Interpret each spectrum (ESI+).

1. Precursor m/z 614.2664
• MZ 126.0219 INT 1066 [C2H8NO3S+]
• MZ 208.0636 INT 715 [C7H14NO4S+]
• MZ 227.1443 INT 835 [C16H19O+]
• MZ 319.2409 INT 970 [C24H31+]
• MZ 337.2518 INT 3684 [C24H33O+]
• MZ 338.2554 INT 859
• MZ 462.2660 INT 10000
• MZ 463.2684 INT 3066
• MZ 464.2662 INT 818
• MZ 480.2765 INT 1588
-> Ion formula probably C26H48NO11S2+. This ion alone may not settle the call. (p = 0.83). Observed at 2.1 min.

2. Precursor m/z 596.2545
• MZ 126.0224 INT 3008 [C2H8NO3S+]
• MZ 199.1484 INT 1100 [C15H19+]
• MZ 208.0644 INT 2078 [C7H14NO4S+]
• MZ 209.1328 INT 1198 [C16H17+]
• MZ 227.1431 INT 1942 [C16H19O+]
• MZ 319.2411 INT 1995 [C24H31+]
• MZ 337.2523 INT 6367 [C24H33O+]
• MZ 338.2552 INT 1565
• MZ 462.2665 INT 10000
• MZ 463.2691 INT 2937
-> [M+H]+ of C26H45NO10S2; a weak lead is 3-Sulfocholyltaurine, CC(CCC(=O)NCCS(=O)(=O)O)C1CCC2C3C(O)CC4CC(OS(=O)(=O)O)CCC4(C)C3CC(O)C12C or something close to it. (p = 0.53). Observed at 2.1 min.
Candidates for C26H45NO10S2 [M+H]+, with the chance of each: 40% 3-Sulfocholyltaurine, CC(CCC(=O)NCCS(=O)(=O)O)C1CCC2C3C(O)CC4CC(OS(=O)(=O)O)CCC4(C)C3CC(O)C12C; 13% CC(CCC(=O)NCCS(=O)(=O)O)C1CCC2C3C(OS(=O)(=O)O)CC4CC(O)CCC4(C)C3CC(O)C12C; 6% CC(CCC(=O)NCCS(=O)(=O)O)C1CCC2C3C(OS(=O)(=O)O)C(O)C4CC(O)CCC4(C)C3CCC12C; 41% none of these

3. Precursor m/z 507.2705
• MZ 126.0221 INT 5205 [C2H8NO3S+]
• MZ 137.0958 INT 2162 [C9H13O+]
• MZ 175.1475 INT 2610 [C13H19+]
• MZ 185.1324 INT 3855 [C14H17+]
• MZ 203.1432 INT 3096 [C14H19O+]
• MZ 221.1535 INT 7583 [C14H21O2+]
• MZ 381.2733 INT 2068 [C21H37N2O4+]
• MZ 382.2586 INT 10000 [C21H36NO5+]
• MZ 383.2599 INT 1733
• MZ 507.2712 INT 6934 [precursor]
-> Ion formula probably C23H43N2O8S+. (p = 0.51). Observed at 2.2 min.

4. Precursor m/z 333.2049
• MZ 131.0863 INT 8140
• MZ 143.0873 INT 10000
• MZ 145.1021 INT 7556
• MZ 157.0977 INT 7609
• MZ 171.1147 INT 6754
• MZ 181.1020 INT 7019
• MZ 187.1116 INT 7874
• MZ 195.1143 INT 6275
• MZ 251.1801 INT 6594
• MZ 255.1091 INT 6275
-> Likely formula C20H28O4 ([M+H]+, ion C20H29O4+). Observed at 2.2 min.

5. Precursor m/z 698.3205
• MZ 301.1543 INT 790
• MZ 303.1680 INT 567
• MZ 408.1574 INT 732
• MZ 450.1690 INT 10000
• MZ 451.1728 INT 2520
• MZ 452.1696 INT 748 [C25H26NO7+]
• MZ 573.2365 INT 2463 [C28H37N4O7S+]
• MZ 574.2432 INT 1687 [C33H36NO8+]
• MZ 575.2477 INT 1050
• MZ 698.3179 INT 4758 [precursor]
-> Likely formula C35H47N5O8S ([M+H]+, ion C35H48N5O8S+). (p = 0.74). Observed at 2.2 min.
Candidates for C35H47N5O8S [M+H]+, with the chance of each: 15% C=CC1=C(C)C(Cc2[nH]c(Cc3[nH]c(CC4NC(=O)C(CC)=C4C)c(C)c3CCC(=O)O)c(CCC(=O)NCCS(=O)(=O)O)c2C)NC1=O (in silico); 85% none of these

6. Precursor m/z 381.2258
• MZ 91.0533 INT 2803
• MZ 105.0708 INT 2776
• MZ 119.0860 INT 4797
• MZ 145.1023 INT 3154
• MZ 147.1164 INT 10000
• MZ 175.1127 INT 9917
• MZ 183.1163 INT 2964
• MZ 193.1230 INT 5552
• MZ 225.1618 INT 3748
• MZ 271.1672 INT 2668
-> Ion formula probably C21H33O6+. Observed at 2.2 min.

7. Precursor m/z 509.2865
• MZ 126.0229 INT 8721 [C2H8NO3S+]
• MZ 135.1182 INT 2720
• MZ 147.1174 INT 2661 [C11H15+]
• MZ 159.1169 INT 2480 [C12H15+]
• MZ 175.1113 INT 3379 [C12H15O+]
• MZ 180.1020 INT 10000 [C10H14NO2+]
• MZ 208.0624 INT 4580 [C13H8N2O+•]
• MZ 209.1326 INT 2639
• MZ 323.2345 INT 2859 [C18H31N2O3+]
• MZ 448.2467 INT 2480
-> Likely formula C23H44N2O8S ([M+H]+, ion C23H45N2O8S+). Likely class: Fatty Acyls. A better scan would help confirm this. (p = 0.84). Observed at 2.2 min.
Candidates for C23H44N2O8S [M+H]+, with the chance of each: 18% C[N+](C)(C)CC(CC(=O)[O-])OC(=O)CCCCCCCCCCCCC(=O)NCCS(=O)(=O)O (in silico); 82% none of these

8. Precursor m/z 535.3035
• MZ 107.0853 INT 2087 [C8H11+]
• MZ 121.1003 INT 2522 [C9H13+]
• MZ 126.0222 INT 4788 [C2H8NO3S+]
• MZ 137.0951 INT 2098
• MZ 144.1019 INT 2886 [C7H14NO2+]
• MZ 249.1849 INT 5410 [C16H25O2+]
• MZ 410.2883 INT 10000
• MZ 411.2930 INT 3311
• MZ 462.2667 INT 2272
• MZ 535.3016 INT 9614 [precursor]
-> Likely formula C25H46N2O8S ([M+H]+, ion C25H47N2O8S+). (p = 0.73). Observed at 2.3 min.
Candidates for C25H46N2O8S [M+H]+, with the chance of each: 21% C[N+](C)(C)CC(CC(=O)[O-])OC(=O)CCCCCCCC=CCCCCCC(=O)NCCS(=O)(=O)O (in silico); 79% none of these

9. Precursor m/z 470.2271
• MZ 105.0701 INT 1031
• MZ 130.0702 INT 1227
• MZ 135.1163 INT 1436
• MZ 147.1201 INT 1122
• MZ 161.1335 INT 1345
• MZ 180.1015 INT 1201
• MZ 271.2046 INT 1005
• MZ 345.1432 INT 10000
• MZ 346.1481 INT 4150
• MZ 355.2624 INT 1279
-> Fragments with one fitting formula: 161.1335 C12H17+, 135.1163 C10H15+, 105.0701 C8H9+. Observed at 2.3 min.

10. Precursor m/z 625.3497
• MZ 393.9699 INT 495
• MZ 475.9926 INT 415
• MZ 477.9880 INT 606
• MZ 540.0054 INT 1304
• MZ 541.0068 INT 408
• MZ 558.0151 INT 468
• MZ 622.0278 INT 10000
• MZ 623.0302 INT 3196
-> Ion formula probably C40H49O6+. A better scan would help confirm this. Some main peaks are unassigned, so the spectrum may be mixed. Observed at 2.3 min.

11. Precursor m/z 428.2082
• MZ 126.0212 INT 767 [C2H8NO3S+]
• MZ 134.0949 INT 734
• MZ 137.0966 INT 701 [C9H13O+]
• MZ 164.0835 INT 654
• MZ 165.0914 INT 10000 [C10H13O2+]
• MZ 166.0948 INT 1526
• MZ 177.0910 INT 569 [C11H13O2+]
• MZ 203.1064 INT 468 [C13H15O2+]
• MZ 205.1215 INT 406 [C13H17O2+]
• MZ 257.1640 INT 1233
-> Likely formula C21H33NO6S ([M+H]+, ion C21H34NO6S+). A better scan would help confirm this. (p = 0.74). Observed at 2.3 min.

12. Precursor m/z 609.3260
• MZ 124.0751 INT 938 [C7H10NO+]
• MZ 164.0714 INT 817 [C9H10NO2+]
• MZ 180.1024 INT 10000 [C10H14NO2+]
• MZ 181.1055 INT 1049
• MZ 182.0809 INT 500 [C9H12NO3+]
• MZ 303.1692 INT 2864 [C17H23N2O3+]
• MZ 304.1724 INT 618
• MZ 317.1490 INT 421 [C17H21N2O4+]
• MZ 484.2404 INT 636
-> Likely formula C33H44N4O7 ([M+H]+, ion C33H45N4O7+). Likely class: Tetrapyrroles and derivatives. (p = 0.87). Observed at 2.3 min.
Candidates for C33H44N4O7 [M+H]+, with the chance of each: 30% CCC1=C(C)C(Cc2[nH]c(Cc3[nH]c(CC4NC(=O)C(C)=C4CCO)c(C)c3CCC(=O)O)c(CCC(=O)O)c2C)NC1=O; 4% CC=C1C(=O)NC(Cc2[nH]c(Cc3[nH]c(=CC4NC(=O)C(C)C4CC)c(=CO)c3CCC(=O)O)c(CCC(=O)O)c2C)C1C; 4% CCC1C(=O)NC(Cc2[nH]c(Cc3[nH]c(C=C4NC(=O)C(C)C4CC)c(C)c3CCC(=O)O)c(CCC(=O)O)c2C)C1=CO; 62% none of these

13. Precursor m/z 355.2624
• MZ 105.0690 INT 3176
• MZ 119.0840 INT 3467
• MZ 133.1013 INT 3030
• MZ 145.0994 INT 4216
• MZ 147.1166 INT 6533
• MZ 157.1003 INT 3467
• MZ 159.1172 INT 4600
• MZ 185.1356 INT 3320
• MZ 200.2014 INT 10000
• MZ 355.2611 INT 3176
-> The ion is C24H35O2+. A better scan would help confirm this. Observed at 2.4 min.

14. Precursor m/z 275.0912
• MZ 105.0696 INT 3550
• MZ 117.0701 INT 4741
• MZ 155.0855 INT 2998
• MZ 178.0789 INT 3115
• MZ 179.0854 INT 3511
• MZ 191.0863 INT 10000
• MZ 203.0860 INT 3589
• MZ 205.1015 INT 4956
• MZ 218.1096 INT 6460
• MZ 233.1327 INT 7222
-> Ion formula probably C15H15O5+. Observed at 2.4 min.

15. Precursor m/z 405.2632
• MZ 169.1030 INT 3093
• MZ 183.1194 INT 3049
• MZ 223.1472 INT 3943
• MZ 241.1580 INT 3381 [C17H21O+]
• MZ 305.2266 INT 4648 [C23H29+]
• MZ 323.2365 INT 5469 [C23H31O+]
• MZ 333.2202 INT 3311 [C24H29O+]
• MZ 351.2312 INT 10000 [C24H31O2+]
• MZ 353.2482 INT 3208
• MZ 369.2404 INT 6890
-> Likely 3a-7,12-diketo-cholanic-acid, CC(CCC(=O)O)C1CCC2C3C(=O)CC4CC(O)CCC4(C)C3CC(=O)C12C or a close isomer (C24H36O5, [M+H]+). Likely class: Steroids and steroid derivatives. (p = 0.79). Observed at 2.4 min.
Candidates for C24H36O5 [M+H]+, with the chance of each: 43% 3a-7,12-diketo-cholanic-acid, CC(CCC(=O)O)C1CCC2C3C(=O)CC4CC(O)CCC4(C)C3CC(=O)C12C; 5% CC(CCC(=O)O)C1CC(=O)C2=C3CCC4CC(O)CCC4(C)C3CC(O)C21C; 5% CC12CCC(O)CC1CC(=O)C1(C)C2CC(=O)C2(C)C(CCCC(=O)O)CCC21; 4% 3alpha-Hydroxy-11,12-dioxo-5beta-cholan-24-oic Acid, CC(CCC(=O)O)C1CCC2C3CCC4CC(O)CCC4(C)C3C(=O)C(=O)C12C; 3% 2beta,3beta-Dihydroxy-6-oxo-5alpha-chol-7-en-24-oic acid, CC(CCC(=O)O)C1CCC2C3=CC(=O)C4CC(O)C(O)CC4(C)C3CCC21C; 40% none of these

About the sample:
Organism: Mus musculus
Acquired on: impact
Genotype: ApoE knockout
Material: feces
Dataset: ApoE-Knockout Mice Hypoxia Antibiotics
Accession: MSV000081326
